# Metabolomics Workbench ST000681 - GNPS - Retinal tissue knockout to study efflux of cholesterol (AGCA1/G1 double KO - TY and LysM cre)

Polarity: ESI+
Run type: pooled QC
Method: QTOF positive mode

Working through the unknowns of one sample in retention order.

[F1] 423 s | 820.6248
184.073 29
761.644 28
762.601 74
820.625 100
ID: Best ion formula, uncertain: C48H87NO7P+. This scan alone may not settle the call.

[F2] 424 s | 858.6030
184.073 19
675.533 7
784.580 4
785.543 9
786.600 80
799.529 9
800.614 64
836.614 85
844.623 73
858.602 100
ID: Best ion formula, uncertain: C50H85NO8P+. This scan alone may not settle the call.

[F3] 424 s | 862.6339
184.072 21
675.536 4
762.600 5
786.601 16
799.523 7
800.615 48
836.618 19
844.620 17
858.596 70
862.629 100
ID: Best ion formula, uncertain: C50H89NO8P+.

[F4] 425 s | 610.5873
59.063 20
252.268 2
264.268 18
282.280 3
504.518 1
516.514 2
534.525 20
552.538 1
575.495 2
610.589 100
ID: Likely inorganic or metal-containing ion. This scan alone may not settle the call.

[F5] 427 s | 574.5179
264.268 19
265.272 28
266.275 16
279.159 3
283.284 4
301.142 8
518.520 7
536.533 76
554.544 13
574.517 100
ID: Composition C35H69NNaO3+; not identified further. This scan alone may not settle the call.

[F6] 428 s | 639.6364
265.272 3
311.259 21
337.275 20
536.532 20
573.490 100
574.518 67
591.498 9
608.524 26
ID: Likely inorganic or metal-containing ion. This scan alone may not settle the call.

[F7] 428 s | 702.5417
311.258 17 C19H35O3+
337.271 14
339.290 17 C21H39O3+
536.536 18
573.488 100 C37H65O4+ (C2H12NO3P lost)
574.519 66 C37H68NO3+ (C2H9O4P lost)
591.496 12
608.525 30
639.627 10
702.543 50 C39H77NO7P+ (precursor)
ID: Ion C39H77NO7P+, likely [M+H]+ of C39H76NO7P; structure open. Likely class: Glycerophospholipids. This scan alone may not settle the call.

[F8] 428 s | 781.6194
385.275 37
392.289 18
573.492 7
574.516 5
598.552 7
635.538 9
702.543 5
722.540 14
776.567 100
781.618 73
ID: Best ion formula, uncertain: C43H87N2NaO6P+.

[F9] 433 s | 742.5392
164.007 6
337.272 17 C21H37O3+
339.290 3 C21H39O3+
579.533 5 C37H71O4+ (C4H6NO4P lost)
601.514 8
623.502 19 C34H72O7P+ (C7H5NO lost)
641.511 17
658.540 26 C41H72NO5+ (H5O3P lost)
699.493 8 C39H72O8P+ (C2H5N lost)
742.537 100 C41H77NO8P+ (precursor)
ID: Likely the lipid PE 36:3 (C41H76NO8P, [M+H]+).

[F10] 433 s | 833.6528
579.537 1
601.517 1
623.508 1
641.516 1
650.585 13
658.540 1
699.497 1
742.538 14
774.579 21 C44H82NNaO6P+ (C3H9N lost)
833.651 100 C47H91N2NaO6P+ (precursor)
ID: Likely the lipid SM 42:3;O2 (C47H91N2O6P, [M+Na]+).

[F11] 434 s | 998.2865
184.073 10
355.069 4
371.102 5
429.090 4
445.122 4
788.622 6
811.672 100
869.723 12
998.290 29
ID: Likely siloxane background ion. This scan alone may not settle the call.

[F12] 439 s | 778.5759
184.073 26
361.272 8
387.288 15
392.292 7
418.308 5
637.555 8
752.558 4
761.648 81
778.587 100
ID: Best ion formula, uncertain: C45H81NO7P+.

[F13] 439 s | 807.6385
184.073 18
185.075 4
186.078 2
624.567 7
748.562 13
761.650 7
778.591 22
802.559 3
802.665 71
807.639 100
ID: Best ion formula, uncertain: C45H89N2NaO6P+. Another ion of the same compound would help confirm this.

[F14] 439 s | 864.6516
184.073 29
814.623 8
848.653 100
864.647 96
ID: Composition C50H91NO8P+; not identified further.

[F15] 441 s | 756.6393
184.074 6
236.236 8 C16H30N+
264.267 4 C18H34N+
558.562 5 C38H72NO+ (C6H14O7 lost)
576.572 17 C38H74NO2+ (C6H12O6 lost)
605.550 100 C39H73O4+ (C5H13NO4 lost)
615.563 5
639.498 11
738.623 40 C44H84NO7+ (H2O lost)
746.581 76
ID: Likely the lipid HexCer 38:1;O2 (C44H85NO8, [M+H]+). This scan alone may not settle the call.

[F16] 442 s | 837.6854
184.073 55 C5H15NO4P+
654.548 10
778.545 17
781.659 3
799.668 100 C46H92N2O6P+ (C3H2 lost)
ID: Likely the lipid SM 44:4;O2 (C49H93N2O6P, [M+H]+).

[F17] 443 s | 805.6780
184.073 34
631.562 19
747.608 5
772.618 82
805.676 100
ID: Best ion formula, uncertain: C45H94N2O7P+.

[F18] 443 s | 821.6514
184.073 1
638.584 10
762.576 19 C43H82NNaO6P+ (C3H9N lost)
763.602 1
772.611 3
805.580 1
805.677 8
819.033 1
821.649 100 C46H91N2NaO6P+ (precursor)
ID: Likely the lipid SM 41:2;O2 (C46H91N2O6P, [M+Na]+).

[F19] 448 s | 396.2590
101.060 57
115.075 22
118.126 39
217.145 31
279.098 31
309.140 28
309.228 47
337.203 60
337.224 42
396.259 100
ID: Small ions: 115.075 C6H11O2+, 101.060 C5H9O2+. No formula scored well. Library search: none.

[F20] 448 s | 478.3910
88.112 100 C5H14N+
216.977 5
258.047 5
337.213 11
396.257 15
449.242 4
449.333 51
453.298 6
470.333 21
478.392 22 C29H52NO4+ (precursor)
ID: Best ion formula, uncertain: C29H52NO4+. This scan alone may not settle the call.

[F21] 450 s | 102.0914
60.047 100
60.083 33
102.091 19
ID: Best ion formula, uncertain: C5H12NO+.

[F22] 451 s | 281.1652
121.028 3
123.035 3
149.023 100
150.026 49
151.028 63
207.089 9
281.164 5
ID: Best ion formula, uncertain: C16H23O4+. The selected precursor is its M+2 isotope peak.

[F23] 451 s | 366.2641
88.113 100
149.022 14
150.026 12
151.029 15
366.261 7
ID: Candidate ion formulas, none certain: C21H36NO4+, score 0.66. Under C21H36NO4+: assigned ions: 149.022 C8H5O3+, 88.113 C5H14N+. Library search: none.

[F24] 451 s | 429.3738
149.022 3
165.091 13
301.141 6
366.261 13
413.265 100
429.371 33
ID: Best ion formula, uncertain: C29H49O2+. This scan alone may not settle the call. Some main peaks are unassigned, so the spectrum may be mixed.

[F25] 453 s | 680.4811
439.204 5 C26H32O4P+
495.266 21 C30H40O4P+ (C12H27N lost)
551.329 23 C34H48O4P+ (C8H19N lost)
607.392 32 C38H56O4P+ (C4H11N lost)
663.453 100 C42H64O4P+ (NH3 lost)
680.482 15 C42H67NO4P+ (precursor)
ID: [M+NH4]+ of C42H63O4P, probably Tris(2,4-di-tert-butylphenyl)phosphate, CC(C)(C)c1ccc(OP(=O)(Oc2ccc(C(C)(C)C)cc2C(C)(C)C)Oc2ccc(C(C)(C)C)cc2C(C)(C)C)c(C(C)(C)C)c1.
Chance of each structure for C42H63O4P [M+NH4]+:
  Tris(2,4-di-tert-butylphenyl)phosphate, CC(C)(C)c1ccc(OP(=O)(Oc2ccc(C(C)(C)C)cc2C(C)(C)C)Oc2ccc(C(C)(C)C)cc2C(C)(C)C)c(C(C)(C)C)c1: 73%
  tris(3,5-ditert-butylphenyl) phosphate, CC(C)(C)c1cc(OP(=O)(Oc2cc(C(C)(C)C)cc(C(C)(C)C)c2)Oc2cc(C(C)(C)C)cc(C(C)(C)C)c2)cc(C(C)(C)C)c1: 4%
  other: 23%

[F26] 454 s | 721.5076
59.063 6
439.201 5 C26H32O4P+
495.266 20 C30H40O4P+
551.329 19 C34H48O4P+ (C10H22N2 lost)
607.392 22 C38H56O4P+ (C6H14N2 lost)
663.454 44 C42H64O4P+ (C2H6N2 lost)
680.480 3 C42H67NO4P+ (C2H3N lost)
721.506 100 C44H70N2O4P+ (precursor)
ID: Best ion formula, uncertain: C44H70N2O4P+. Another ion of the same compound would help confirm this.

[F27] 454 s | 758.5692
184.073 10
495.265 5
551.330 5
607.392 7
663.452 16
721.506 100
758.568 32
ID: Best ion formula, uncertain: C42H81NO8P+. Some main peaks are unassigned, so the spectrum may be mixed.

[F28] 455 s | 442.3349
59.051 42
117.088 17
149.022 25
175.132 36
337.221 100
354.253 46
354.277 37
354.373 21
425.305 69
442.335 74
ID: Best ion formula, uncertain: C21H48NO8+. This scan alone may not settle the call. Some main peaks are unassigned, so the spectrum may be mixed.

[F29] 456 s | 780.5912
337.276 20 C24H35N+•
339.290 24 C21H39O3+
389.306 32 C25H41O3+
392.294 14
579.540 16
601.519 62 C39H69O4+ (C6H14NO3P lost)
636.561 29
750.555 80 C44H79O7P+•
764.577 43
780.586 100 C45H83NO7P+ (precursor)
ID: Ion C45H83NO7P+, likely [M+H]+ of C45H82NO7P; structure open. Likely class: Glycerophospholipids. This scan alone may not settle the call.

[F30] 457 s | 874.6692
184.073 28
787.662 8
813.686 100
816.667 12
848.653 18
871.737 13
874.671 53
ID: Best ion formula, uncertain: C52H93NO7P+.

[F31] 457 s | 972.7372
184.074 19 C9H12O4+•
630.616 16 C42H80NO2+
787.671 9
813.683 96 C48H93O9+ (C6H9NO4 lost)
816.649 31
848.659 16
871.744 10
874.671 100
954.726 14 C54H100NO12+ (H2O lost)
972.727 23 C54H102NO13+ (precursor)
ID: Likely the lipid Hex2Cer 42:2;O2 (C54H101NO13, [M+H]+).

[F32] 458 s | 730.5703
294.318 2
307.301 2
339.290 48 C21H39O3+
392.293 25
462.299 3 C23H45NO6P+
589.554 14 C39H73O3+ (C2H8NO4P lost)
730.576 100 C41H81NO7P+ (precursor)
ID: Tentatively the lipid PE O-36:2 (C41H80NO7P, [M+H]+).

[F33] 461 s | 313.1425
91.055 55 C7H7+
121.025 9
149.023 100 C8H5O3+ (C11H16O lost)
205.088 14
ID: Best ion formula, uncertain: C19H21O4+. This scan alone may not settle the call.
Chance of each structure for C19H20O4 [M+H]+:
  Benzyl butyl phthalate, CCCCOC(=O)c1ccccc1C(=O)OCc1ccccc1: 17%
  1-O-butyl 2-O-(3-methylphenyl) benzene-1,2-dicarboxylate, CCCCOC(=O)c1ccccc1C(=O)Oc1cccc(C)c1: 3%
  other: 80%

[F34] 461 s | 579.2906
149.022 9 C8H5O3+
205.083 4 C10H14NaO3+
301.142 100
313.149 5
366.264 23
ID: Best ion formula, uncertain: C32H44NaO8+. This scan alone may not settle the call.
